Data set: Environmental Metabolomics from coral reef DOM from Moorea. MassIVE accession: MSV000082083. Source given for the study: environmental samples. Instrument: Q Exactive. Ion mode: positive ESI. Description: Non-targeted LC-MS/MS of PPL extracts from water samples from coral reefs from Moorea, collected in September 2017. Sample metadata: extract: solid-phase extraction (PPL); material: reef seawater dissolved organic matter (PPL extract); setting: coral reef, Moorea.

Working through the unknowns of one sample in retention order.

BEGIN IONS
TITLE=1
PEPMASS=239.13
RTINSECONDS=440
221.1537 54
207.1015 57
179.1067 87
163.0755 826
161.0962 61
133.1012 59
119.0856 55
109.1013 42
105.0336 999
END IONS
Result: By mass alone: 133.1012 C10H13+, 119.0856 C9H11+. No formula scored well. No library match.

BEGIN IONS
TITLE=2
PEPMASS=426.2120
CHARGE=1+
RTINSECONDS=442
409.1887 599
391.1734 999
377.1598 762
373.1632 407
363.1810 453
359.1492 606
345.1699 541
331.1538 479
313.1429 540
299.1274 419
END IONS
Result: No formula scored well. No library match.

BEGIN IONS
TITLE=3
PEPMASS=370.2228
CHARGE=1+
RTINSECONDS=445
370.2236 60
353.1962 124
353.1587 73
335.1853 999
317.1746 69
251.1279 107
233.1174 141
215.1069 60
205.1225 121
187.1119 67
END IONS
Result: No formula scored well. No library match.

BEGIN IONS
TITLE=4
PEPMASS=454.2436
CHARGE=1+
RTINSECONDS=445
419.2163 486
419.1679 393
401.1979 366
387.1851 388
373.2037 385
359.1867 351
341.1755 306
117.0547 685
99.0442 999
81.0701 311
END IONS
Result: By mass alone: 117.0547 C5H9O3+, 99.0442 C5H7O2+, 81.0701 C6H9+. No formula scored well. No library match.

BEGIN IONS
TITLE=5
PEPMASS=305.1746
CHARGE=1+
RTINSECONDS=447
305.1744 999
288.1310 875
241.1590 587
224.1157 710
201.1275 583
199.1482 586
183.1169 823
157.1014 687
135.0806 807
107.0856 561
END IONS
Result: By mass alone: 157.1014 C12H13+, 135.0806 C9H11O+, 107.0856 C8H11+. No formula scored well. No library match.

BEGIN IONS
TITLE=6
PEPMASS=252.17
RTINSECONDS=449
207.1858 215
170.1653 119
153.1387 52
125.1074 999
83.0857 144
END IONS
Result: By mass alone: 170.1653 C9H20N3+, 153.1387 C9H17N2+, 125.1074 C7H13N2+, 83.0857 C6H11+. No formula scored well. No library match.

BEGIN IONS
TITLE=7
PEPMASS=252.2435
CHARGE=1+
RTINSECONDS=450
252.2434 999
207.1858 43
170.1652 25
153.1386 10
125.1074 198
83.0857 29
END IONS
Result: By mass alone: 170.1652 C9H20N3+, 153.1386 C9H17N2+, 125.1074 C7H13N2+, 83.0857 C6H11+. No formula scored well. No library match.

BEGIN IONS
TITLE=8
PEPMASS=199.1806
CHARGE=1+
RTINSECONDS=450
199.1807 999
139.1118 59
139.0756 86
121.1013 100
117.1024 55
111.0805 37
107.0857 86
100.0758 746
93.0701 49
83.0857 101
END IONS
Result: By mass alone: 139.1118 C9H15O+, 117.1024 C5H13N2O+, 100.0758 C5H10NO+, 83.0857 C6H11+. No formula scored well. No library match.
